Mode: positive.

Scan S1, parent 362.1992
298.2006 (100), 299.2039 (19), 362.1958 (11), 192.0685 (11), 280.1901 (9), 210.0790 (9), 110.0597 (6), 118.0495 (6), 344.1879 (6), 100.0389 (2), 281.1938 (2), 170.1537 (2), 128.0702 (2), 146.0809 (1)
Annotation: Tentative composition C17H32NO5S+. A better scan would help confirm this. Elutes at 5.5 min.
Peak assignments: 110.0597 C6H8NO+; 118.0495 C4H8NO3+; 192.0685 C7H14NO3S+; 210.0790 C7H16NO4S+; 280.1901 C16H26NO3+; 298.2006 C16H28NO4+; 344.1879 C17H30NO4S+; 362.1958 C17H32NO5S+ (precursor)

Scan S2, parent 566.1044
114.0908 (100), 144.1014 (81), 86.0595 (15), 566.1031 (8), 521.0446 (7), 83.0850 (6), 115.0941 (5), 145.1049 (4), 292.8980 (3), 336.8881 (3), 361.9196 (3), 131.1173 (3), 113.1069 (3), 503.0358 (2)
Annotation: Small ions: 144.1014 C7H14NO2+, 114.0908 C6H12NO+, 86.0595 C4H8NO+, 83.0850 C6H11+. Elutes at 5.5 min.

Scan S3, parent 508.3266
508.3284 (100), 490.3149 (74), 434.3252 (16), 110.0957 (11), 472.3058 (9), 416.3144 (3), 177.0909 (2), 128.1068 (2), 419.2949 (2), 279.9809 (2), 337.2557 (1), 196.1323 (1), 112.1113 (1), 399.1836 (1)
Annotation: Neutral losses: H2O to 490.3149, C2H2O3 to 434.3252. Candidate ion formulas, none certain: C28H46NO7+ 0.96. If C28H46NO7+: main product ions: 490.3149 C28H44NO6+, 434.3252 C26H44NO4+, 110.0957 C7H12N+. Elutes at 5.5 min.

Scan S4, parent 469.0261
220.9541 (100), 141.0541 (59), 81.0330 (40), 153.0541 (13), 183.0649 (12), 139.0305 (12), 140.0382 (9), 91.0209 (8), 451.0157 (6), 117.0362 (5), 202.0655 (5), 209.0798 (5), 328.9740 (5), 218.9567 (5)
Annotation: Small ions: 153.0541 C8H9O3+, 141.0541 C7H9O3+, 81.0330 C5H5O+. Elutes at 5.5 min.

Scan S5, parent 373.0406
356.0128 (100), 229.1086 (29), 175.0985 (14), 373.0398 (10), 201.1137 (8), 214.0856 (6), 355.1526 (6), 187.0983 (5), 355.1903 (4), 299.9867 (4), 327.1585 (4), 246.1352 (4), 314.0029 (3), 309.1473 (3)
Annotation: Neutral losses: NH3 to 356.0128. Candidate ion formulas, none certain: C18H14ClN2O3S+ 0.29. Elutes at 5.5 min.

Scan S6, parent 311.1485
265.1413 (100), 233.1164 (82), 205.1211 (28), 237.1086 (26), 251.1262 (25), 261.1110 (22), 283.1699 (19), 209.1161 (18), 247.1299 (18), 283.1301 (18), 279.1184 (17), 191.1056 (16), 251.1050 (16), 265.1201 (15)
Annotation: Neutral losses: CH2O2 to 265.1413, C2H4O2 to 251.1262. Elutes at 5.6 min.

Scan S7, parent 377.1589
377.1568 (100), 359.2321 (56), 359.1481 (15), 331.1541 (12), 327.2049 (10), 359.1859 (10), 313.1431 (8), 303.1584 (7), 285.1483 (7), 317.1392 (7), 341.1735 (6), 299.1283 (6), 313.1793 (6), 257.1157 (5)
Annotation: Ion C20H25O7+, likely [M+H]+ of C20H24O7; structure open. Elutes at 5.6 min.

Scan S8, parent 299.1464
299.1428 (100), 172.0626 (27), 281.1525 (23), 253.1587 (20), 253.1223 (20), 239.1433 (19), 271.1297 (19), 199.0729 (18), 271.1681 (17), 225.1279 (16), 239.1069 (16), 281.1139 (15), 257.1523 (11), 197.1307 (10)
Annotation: Unknown. Elutes at 5.7 min.

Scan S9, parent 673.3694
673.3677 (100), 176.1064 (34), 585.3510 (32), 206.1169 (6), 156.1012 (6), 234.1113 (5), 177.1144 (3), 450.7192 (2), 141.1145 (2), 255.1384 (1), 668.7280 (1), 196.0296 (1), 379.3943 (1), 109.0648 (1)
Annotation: Small ions: 156.1012 C8H14NO2+. Candidate ion formulas, none certain: C36H53N2O10+ 0.27. Elutes at 5.9 min.

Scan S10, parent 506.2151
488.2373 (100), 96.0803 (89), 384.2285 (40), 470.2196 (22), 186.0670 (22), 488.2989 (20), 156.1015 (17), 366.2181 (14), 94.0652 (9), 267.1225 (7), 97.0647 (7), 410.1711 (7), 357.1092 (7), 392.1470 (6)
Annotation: Small ions: 156.1015 C8H14NO2+, 97.0647 C6H9O+, 96.0803 C6H10N+, 94.0652 C6H8N+. Elutes at 5.9 min.

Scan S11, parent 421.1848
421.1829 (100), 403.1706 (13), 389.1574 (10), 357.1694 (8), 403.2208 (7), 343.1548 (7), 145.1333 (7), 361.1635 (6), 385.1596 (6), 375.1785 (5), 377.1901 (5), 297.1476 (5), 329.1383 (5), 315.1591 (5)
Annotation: Tentative composition C22H29O8+. Elutes at 6.0 min.

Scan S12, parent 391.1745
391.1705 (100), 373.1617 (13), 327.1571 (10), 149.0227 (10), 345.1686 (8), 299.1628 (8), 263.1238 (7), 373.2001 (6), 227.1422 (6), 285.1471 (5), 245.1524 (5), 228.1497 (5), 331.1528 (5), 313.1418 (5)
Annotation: Neutral losses: H2O to 373.1617, CH2O2 to 345.1686, C2H4O2 to 331.1528, CH2O2 + H2O to 327.1571. Elutes at 6.1 min.

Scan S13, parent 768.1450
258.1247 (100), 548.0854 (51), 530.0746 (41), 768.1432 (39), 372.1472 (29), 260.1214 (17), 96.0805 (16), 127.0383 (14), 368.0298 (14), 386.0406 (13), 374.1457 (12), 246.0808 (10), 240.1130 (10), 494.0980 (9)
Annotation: Small ions: 127.0383 C6H7O3+, 96.0805 C6H10N+. Elutes at 6.1 min.

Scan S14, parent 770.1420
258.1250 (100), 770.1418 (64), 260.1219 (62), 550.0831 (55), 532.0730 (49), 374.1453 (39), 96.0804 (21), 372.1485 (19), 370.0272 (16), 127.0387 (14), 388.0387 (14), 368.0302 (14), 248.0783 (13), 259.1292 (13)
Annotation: Small ions: 127.0387 C6H7O3+, 96.0804 C6H10N+. Elutes at 6.1 min.

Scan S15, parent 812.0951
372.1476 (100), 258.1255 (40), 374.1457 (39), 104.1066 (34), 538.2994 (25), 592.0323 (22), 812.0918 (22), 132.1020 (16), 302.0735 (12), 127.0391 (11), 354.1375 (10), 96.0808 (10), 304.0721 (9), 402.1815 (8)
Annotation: Small ions: 104.1066 C5H14NO+, 96.0808 C6H10N+. Possible markers: 104.1066 (choline). Elutes at 6.2 min.

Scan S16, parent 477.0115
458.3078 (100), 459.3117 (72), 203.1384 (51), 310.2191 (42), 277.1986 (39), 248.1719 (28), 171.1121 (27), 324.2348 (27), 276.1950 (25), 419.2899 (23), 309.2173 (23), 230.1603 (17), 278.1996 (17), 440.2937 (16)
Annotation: Small ions: 171.1121 C8H15N2O2+. Elutes at 6.2 min.

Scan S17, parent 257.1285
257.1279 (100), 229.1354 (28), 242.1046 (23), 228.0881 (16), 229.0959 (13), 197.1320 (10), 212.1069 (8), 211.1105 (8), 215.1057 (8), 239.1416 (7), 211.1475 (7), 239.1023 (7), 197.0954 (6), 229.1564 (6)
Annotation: The ion is C15H17N2O2+. Elutes at 6.4 min.
Peak assignments: 197.0954 C14H13O+; 212.1069 C14H14NO+; 215.1057 C14H15O2+; 228.0881 C13H12N2O2+•; 229.0959 C13H13N2O2+; 242.1046 C14H14N2O2+•; 257.1279 C15H17N2O2+ (precursor)

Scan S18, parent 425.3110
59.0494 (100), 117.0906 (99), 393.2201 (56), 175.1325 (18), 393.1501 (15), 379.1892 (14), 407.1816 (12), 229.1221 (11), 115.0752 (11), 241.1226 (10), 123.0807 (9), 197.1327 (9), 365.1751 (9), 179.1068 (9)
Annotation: Likely PPG (7), CC(O)COC(C)COC(C)COC(C)COC(C)COC(C)COC(C)CO (C21H44O8, [M+H]+). Elutes at 6.5 min.
Peak assignments: 59.0494 C3H7O+; 115.0752 C6H11O2+; 117.0906 C6H13O2+; 123.0807 C8H11O+; 175.1325 C9H19O3+; 179.1068 C11H15O2+; 197.1327 C15H17+
Ranked candidates for C21H44O8 [M+H]+: PPG (7), CC(O)COC(C)COC(C)COC(C)COC(C)COC(C)COC(C)CO, p=83%; CC(O)COCC(C)OCC(C)OCC(C)OCC(C)OCC(C)OCC(C)O, p=7%; none of these, p=10%

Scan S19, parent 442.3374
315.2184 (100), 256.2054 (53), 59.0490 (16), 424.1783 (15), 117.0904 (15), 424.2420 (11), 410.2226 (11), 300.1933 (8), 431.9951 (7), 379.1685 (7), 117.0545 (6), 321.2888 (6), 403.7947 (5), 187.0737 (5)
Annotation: The ion is C21H48NO8+. A better scan would help confirm this. Much of the strong signal is not assigned to this ion. Elutes at 6.5 min.

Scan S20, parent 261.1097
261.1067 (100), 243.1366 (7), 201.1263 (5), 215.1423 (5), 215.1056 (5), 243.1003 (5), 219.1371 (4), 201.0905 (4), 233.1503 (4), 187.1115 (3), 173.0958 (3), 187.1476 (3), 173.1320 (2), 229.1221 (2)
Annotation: Tentative composition C13H18NaO4+. A better scan would help confirm this. Elutes at 6.6 min.

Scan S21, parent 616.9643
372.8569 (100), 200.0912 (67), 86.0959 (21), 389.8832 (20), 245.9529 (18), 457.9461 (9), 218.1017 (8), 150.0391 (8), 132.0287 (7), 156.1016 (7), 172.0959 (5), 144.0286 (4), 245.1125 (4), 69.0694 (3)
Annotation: Small ions: 172.0959 C8H14NO3+, 156.1016 C8H14NO2+, 86.0959 C5H12N+. Elutes at 6.7 min.

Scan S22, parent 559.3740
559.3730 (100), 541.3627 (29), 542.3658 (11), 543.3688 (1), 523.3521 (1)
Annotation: Tentative composition C32H51N2O6+. Elutes at 6.8 min.
Peak assignments: 541.3627 C32H49N2O5+; 559.3730 C32H51N2O6+ (precursor)
Ranked candidates for C32H50N2O6 [M+H]+: CC1CC(C)CC(C)C(O)C(C#N)=CC=CCC(C2CCCC2C(=O)N2CCOCC2)OC(=O)CC(O)C(C)C1, p=12%; CC1(C)CC(C(CC(=O)O)NC(=O)CON=C2C=C3CCC4C(CCC5(C)C4CCC5(C)O)C3(C)CC2)CCO1, p=4%; none of these, p=84%

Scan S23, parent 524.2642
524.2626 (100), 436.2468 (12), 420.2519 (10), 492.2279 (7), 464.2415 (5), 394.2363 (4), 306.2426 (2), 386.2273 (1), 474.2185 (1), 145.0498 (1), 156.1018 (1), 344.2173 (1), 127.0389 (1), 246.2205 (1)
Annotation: Tentative composition C30H38NO7+. A better scan would help confirm this. Elutes at 6.8 min.
Peak assignments: 127.0389 C6H7O3+; 145.0498 C6H9O4+; 156.1018 C8H14NO2+; 246.2205 C17H28N+; 306.2426 C19H32NO2+; 394.2363 C25H32NO3+; 420.2519 C27H34NO3+; 436.2468 C27H34NO4+; 464.2415 C28H34NO5+; 524.2626 C30H38NO7+ (precursor)

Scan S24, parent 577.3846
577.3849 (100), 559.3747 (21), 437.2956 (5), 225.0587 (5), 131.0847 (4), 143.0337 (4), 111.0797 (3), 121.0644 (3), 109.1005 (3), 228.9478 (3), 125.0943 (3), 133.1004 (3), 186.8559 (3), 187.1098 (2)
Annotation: Small ions: 143.0337 C6H7O4+, 133.1004 C10H13+, 131.0847 C10H11+, 121.0644 C8H9O+, 111.0797 C7H11O+, 109.1005 C8H13+. Elutes at 6.8 min.

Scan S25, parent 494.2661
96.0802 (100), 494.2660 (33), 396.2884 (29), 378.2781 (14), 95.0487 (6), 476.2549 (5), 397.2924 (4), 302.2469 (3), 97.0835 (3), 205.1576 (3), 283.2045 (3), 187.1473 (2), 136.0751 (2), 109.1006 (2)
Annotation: Neutral losses: H3PO4 to 396.2884. Candidate ion formulas, none certain: C26H41NO6P+ 0.88. The first would be C26H40NO6P as [M+H]+. If C26H41NO6P+: fragment formulas: 476.2549 C26H39NO5P+, 396.2884 C26H38NO2+, 96.0802 C6H10N+, 95.0487 C6H7O+. Elutes at 6.8 min.

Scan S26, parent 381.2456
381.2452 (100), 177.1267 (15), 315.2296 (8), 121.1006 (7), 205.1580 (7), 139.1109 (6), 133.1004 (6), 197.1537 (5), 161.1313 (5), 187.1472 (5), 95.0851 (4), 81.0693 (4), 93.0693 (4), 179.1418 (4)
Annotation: Candidate ion formulas, none certain: C22H37O3S+ 0.58. If C22H37O3S+: main product ions: 315.2296 C21H31O2+, 205.1580 C14H21O+, 197.1537 C12H21O2+, 187.1472 C14H19+, 179.1418 C12H19O+, 177.1267 C12H17O+, 161.1313 C12H17+, 139.1109 C9H15O+, 133.1004 C10H13+, 121.1006 C9H13+, 95.0851 C7H11+, 93.0693 C7H9+, 81.0693 C6H9+. Elutes at 6.9 min.

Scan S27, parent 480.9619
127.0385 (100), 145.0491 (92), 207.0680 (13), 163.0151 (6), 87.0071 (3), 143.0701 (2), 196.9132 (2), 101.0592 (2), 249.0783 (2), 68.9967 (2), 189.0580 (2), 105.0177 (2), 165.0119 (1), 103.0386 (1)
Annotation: Small ions: 145.0491 C6H9O4+, 127.0385 C6H7O3+. Elutes at 7.0 min.

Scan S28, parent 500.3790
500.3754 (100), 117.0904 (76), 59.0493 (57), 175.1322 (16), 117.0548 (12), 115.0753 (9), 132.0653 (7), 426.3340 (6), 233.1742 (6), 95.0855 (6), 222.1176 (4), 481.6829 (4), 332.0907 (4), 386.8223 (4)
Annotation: Likely PPG (8), CC(O)COC(C)COC(C)COC(C)COC(C)COC(C)COC(C)COC(C)CO (C24H50O9, [M+NH4]+). Elutes at 7.2 min.
Peak assignments: 59.0493 C3H7O+; 95.0855 C7H11+; 115.0753 C6H11O2+; 117.0548 C5H9O3+; 117.0904 C6H13O2+; 175.1322 C9H19O3+; 233.1742 C12H25O4+; 500.3754 C24H54NO9+ (precursor)
Ranked candidates for C24H50O9 [M+NH4]+: PPG (8), CC(O)COC(C)COC(C)COC(C)COC(C)COC(C)COC(C)COC(C)CO, p=83%; none of these, p=17%

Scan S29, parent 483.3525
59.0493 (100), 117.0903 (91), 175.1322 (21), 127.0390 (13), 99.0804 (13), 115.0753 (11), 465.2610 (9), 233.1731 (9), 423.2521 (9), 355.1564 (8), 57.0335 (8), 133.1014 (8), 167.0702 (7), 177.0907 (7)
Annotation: Likely PPG (8), CC(O)COC(C)COC(C)COC(C)COC(C)COC(C)COC(C)COC(C)CO (C24H50O9, [M+H]+). Class: Organooxygen compounds. Elutes at 7.2 min.
Peak assignments: 57.0335 C3H5O+; 59.0493 C3H7O+; 99.0804 C6H11O+; 115.0753 C6H11O2+; 117.0903 C6H13O2+; 127.0390 C6H7O3+; 133.1014 C10H13+; 167.0702 C9H11O3+; 175.1322 C9H19O3+; 177.0907 C11H13O2+; 233.1731 C12H25O4+
Ranked candidates for C24H50O9 [M+H]+: PPG (8), CC(O)COC(C)COC(C)COC(C)COC(C)COC(C)COC(C)COC(C)CO, p=76%; CC(O)COC(C)COC(C)COC(C)COCC(C)OCC(C)OCC(C)OCC(C)O, p=7%; none of these, p=17%

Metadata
Source given for the study: environmental samples
MS platform: LTQ Orbitrap Elite
Material: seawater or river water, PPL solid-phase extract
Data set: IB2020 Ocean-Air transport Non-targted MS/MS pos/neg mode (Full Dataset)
